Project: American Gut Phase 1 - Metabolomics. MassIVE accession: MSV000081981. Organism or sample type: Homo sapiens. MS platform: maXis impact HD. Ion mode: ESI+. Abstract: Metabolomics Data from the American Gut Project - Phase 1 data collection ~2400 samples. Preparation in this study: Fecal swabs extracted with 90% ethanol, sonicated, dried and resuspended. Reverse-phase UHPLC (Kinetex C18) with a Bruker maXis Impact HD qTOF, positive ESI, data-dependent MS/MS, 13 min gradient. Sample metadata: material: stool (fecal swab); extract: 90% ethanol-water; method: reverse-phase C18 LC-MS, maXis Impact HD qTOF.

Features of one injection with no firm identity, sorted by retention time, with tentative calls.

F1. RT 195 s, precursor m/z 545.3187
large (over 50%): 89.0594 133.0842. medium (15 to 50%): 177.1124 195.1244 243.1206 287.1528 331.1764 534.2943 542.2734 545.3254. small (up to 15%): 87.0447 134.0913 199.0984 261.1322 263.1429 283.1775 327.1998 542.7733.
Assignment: Tentative composition C24H49O13+. A better scan would help confirm this.

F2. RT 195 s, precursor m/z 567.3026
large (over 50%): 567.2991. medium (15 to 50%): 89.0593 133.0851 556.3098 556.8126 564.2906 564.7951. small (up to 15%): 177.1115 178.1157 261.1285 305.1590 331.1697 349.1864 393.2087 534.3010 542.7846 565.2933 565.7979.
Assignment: Fragments with one fitting formula: 89.0593 C4H9O2+. Commonly read as 89.0593 (polyethylene glycol unit), though other structures fit.

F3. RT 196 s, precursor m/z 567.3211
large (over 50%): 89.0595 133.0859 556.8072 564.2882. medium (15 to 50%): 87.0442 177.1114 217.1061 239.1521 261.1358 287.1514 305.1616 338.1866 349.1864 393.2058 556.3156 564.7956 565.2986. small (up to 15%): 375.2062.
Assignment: Fragments with one fitting formula: 133.0859 C6H13O3+, 89.0595 C4H9O2+, 87.0442 C4H7O2+. Commonly read as 133.0859 (polyethylene glycol unit), 89.0595 (polyethylene glycol unit), though other structures fit.

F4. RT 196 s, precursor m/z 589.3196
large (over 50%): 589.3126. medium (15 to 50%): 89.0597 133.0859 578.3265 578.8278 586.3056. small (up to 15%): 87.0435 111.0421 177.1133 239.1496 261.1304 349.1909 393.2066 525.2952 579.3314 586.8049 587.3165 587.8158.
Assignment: Fragments with one fitting formula: 133.0859 C6H13O3+, 89.0597 C4H9O2+, 87.0435 C4H7O2+. Commonly read as 133.0859 (polyethylene glycol unit), 89.0597 (polyethylene glycol unit), though other structures fit.

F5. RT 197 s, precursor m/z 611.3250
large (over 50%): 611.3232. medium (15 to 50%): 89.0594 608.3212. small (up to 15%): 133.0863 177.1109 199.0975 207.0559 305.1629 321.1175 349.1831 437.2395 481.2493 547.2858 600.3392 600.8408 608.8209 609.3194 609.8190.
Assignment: Ion formula C26H52NaO14+; adduct and structure open. This ion alone may not settle the call.

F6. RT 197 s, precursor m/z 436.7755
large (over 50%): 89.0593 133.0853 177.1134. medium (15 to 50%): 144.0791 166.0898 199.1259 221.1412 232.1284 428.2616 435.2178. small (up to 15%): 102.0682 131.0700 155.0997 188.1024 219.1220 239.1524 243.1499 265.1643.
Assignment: Fragments with one fitting formula: 131.0700 C6H11O3+, 89.0593 C4H9O2+. Commonly read as 89.0593 (polyethylene glycol unit), though other structures fit.

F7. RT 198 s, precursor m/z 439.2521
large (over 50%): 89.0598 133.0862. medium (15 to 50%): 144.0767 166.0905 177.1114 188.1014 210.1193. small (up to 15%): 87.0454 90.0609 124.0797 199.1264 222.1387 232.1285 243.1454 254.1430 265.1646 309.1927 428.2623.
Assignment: Fragments with one fitting formula: 144.0767 C5H10N3O2+, 133.0862 C6H13O3+, 89.0598 C4H9O2+. Commonly read as 133.0862 (polyethylene glycol unit), 89.0598 (polyethylene glycol unit), though other structures fit.

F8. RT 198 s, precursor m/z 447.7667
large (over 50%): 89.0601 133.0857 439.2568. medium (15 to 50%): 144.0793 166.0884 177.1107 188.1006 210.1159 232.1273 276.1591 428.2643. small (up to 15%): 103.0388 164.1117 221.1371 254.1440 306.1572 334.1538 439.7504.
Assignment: Fragments with one fitting formula: 133.0857 C6H13O3+, 103.0388 C4H7O3+, 89.0601 C4H9O2+. Commonly read as 133.0857 (polyethylene glycol unit), 89.0601 (polyethylene glycol unit), though other structures fit.

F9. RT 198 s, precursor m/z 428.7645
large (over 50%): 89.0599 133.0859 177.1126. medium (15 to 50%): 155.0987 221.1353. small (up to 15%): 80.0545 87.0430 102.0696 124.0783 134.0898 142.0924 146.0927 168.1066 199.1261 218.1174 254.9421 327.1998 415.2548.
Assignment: Fragments with one fitting formula: 146.0927 C5H12N3O2+, 133.0859 C6H13O3+, 89.0599 C4H9O2+. Commonly read as 133.0859 (polyethylene glycol unit), 89.0599 (polyethylene glycol unit), though other structures fit.

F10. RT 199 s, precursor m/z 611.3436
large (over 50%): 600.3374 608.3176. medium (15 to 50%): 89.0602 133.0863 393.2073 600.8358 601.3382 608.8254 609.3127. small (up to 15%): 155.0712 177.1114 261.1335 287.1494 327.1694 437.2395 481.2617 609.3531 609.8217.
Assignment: Fragments with one fitting formula: 133.0863 C6H13O3+, 89.0602 C4H9O2+. Commonly read as 133.0863 (polyethylene glycol unit), 89.0602 (polyethylene glycol unit), though other structures fit.

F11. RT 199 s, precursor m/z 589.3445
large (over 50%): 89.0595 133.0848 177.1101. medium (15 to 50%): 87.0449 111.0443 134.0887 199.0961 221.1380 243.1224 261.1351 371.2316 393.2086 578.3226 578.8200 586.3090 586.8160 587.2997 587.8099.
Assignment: Tentative composition C26H53O14+. A better scan would help confirm this.

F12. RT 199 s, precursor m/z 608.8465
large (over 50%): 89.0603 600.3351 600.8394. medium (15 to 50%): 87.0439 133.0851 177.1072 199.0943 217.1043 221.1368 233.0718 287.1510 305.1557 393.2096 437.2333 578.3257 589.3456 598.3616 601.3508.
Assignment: Fragments with one fitting formula: 89.0603 C4H9O2+, 87.0439 C4H7O2+. Commonly read as 89.0603 (polyethylene glycol unit), though other structures fit.

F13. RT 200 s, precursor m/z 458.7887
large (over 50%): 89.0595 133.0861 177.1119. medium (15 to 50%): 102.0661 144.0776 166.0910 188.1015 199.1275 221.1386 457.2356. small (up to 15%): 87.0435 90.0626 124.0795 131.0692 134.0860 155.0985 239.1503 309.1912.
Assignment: Fragments with one fitting formula: 133.0861 C6H13O3+, 102.0661 C3H8N3O+, 89.0595 C4H9O2+. Commonly read as 133.0861 (polyethylene glycol unit), 89.0595 (polyethylene glycol unit), though other structures fit.

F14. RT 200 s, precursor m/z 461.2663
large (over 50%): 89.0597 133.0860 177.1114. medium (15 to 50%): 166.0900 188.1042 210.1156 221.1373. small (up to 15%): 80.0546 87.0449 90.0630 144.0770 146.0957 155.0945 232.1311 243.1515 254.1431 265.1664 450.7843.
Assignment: Fragments with one fitting formula: 144.0770 C5H10N3O2+, 133.0860 C6H13O3+, 89.0597 C4H9O2+. Commonly read as 133.0860 (polyethylene glycol unit), 89.0597 (polyethylene glycol unit), though other structures fit.

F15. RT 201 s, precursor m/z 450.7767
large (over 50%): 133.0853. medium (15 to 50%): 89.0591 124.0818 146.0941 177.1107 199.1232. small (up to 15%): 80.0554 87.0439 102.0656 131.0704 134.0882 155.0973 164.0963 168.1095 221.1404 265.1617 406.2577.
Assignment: Fragments with one fitting formula: 131.0704 C6H11O3+, 102.0656 C3H8N3O+, 87.0439 C4H7O2+.

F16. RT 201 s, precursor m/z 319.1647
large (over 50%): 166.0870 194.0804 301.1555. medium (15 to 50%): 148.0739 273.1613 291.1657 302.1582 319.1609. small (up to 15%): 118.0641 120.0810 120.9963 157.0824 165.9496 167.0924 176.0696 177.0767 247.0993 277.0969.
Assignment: Precursor loses H2O to 301.1555. Ion C17H23N2O4+, likely [M+H]+ of C17H22N2O4; structure open. A better scan would help confirm this. Confidence 0.84.
Structure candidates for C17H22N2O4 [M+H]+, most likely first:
CCc1c(Cc2[nH]c(C(=O)O)c(C)c2CC)[nH]c(C(=O)O)c1C: 0.11
none of these: 0.89

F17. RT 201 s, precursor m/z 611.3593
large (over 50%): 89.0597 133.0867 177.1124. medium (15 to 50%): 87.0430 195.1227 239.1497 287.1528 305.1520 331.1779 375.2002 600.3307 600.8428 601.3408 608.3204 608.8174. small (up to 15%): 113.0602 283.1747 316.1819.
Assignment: Fragments with one fitting formula: 113.0602 C6H9O2+, 89.0597 C4H9O2+. Commonly read as 89.0597 (polyethylene glycol unit), though other structures fit.

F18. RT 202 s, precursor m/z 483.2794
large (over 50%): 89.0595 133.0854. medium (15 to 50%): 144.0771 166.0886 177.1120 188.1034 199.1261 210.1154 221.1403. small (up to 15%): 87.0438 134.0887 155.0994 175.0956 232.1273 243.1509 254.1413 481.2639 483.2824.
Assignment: Tentative composition C22H43O11+. This ion alone may not settle the call. Confidence 0.69.

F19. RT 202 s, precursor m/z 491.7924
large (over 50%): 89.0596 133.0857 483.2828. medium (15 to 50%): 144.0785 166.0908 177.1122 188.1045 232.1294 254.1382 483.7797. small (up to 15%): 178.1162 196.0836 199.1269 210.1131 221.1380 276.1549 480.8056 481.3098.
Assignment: Fragments with one fitting formula: 133.0857 C6H13O3+, 89.0596 C4H9O2+. Commonly read as 133.0857 (polyethylene glycol unit), 89.0596 (polyethylene glycol unit), though other structures fit.

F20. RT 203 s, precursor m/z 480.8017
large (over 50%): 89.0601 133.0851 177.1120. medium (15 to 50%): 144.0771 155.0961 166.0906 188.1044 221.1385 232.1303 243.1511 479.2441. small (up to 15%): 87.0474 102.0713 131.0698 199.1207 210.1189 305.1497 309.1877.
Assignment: Fragments with one fitting formula: 89.0601 C4H9O2+. Commonly read as 89.0601 (polyethylene glycol unit), though other structures fit.

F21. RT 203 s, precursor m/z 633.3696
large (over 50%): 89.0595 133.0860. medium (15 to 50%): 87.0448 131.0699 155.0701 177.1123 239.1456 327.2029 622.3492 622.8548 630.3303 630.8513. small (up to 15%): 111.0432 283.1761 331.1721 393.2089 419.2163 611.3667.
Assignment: [M+H]+ of C28H56O15; best candidate, uncertain: COC(=O)CCOCCOCCOCCOCCOCCOCCOCCOCCOCCOCCOCCOCCO. A better scan would help confirm this. Confidence 0.62.
Structure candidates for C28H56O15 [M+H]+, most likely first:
COC(=O)CCOCCOCCOCCOCCOCCOCCOCCOCCOCCOCCOCCOCCO: 0.62
none of these: 0.38

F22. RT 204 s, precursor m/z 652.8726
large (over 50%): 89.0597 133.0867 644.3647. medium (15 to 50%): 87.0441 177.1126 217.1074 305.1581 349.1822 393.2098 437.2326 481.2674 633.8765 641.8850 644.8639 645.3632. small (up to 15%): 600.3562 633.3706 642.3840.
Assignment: Fragments with one fitting formula: 89.0597 C4H9O2+, 87.0441 C4H7O2+. Commonly read as 89.0597 (polyethylene glycol unit), though other structures fit.

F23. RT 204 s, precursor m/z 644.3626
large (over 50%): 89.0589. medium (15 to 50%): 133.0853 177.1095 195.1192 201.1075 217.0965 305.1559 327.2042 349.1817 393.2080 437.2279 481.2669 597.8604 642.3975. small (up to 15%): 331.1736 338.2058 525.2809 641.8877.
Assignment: Tentative composition C28H50N7O10+. This spectrum alone may not be enough to confirm it. Confidence 0.65.

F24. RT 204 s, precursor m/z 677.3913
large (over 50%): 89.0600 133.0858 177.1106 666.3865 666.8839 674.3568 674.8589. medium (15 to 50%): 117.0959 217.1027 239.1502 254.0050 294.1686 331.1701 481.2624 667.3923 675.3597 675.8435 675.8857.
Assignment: Fragments with one fitting formula: 133.0858 C6H13O3+, 89.0600 C4H9O2+. Commonly read as 133.0858 (polyethylene glycol unit), 89.0600 (polyethylene glycol unit), though other structures fit.

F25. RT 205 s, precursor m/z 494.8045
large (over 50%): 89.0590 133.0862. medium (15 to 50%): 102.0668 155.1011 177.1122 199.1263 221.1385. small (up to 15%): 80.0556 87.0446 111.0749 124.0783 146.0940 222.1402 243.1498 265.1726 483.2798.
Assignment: Fragments with one fitting formula: 133.0862 C6H13O3+, 87.0446 C4H7O2+. Commonly read as 133.0862 (polyethylene glycol unit), though other structures fit.
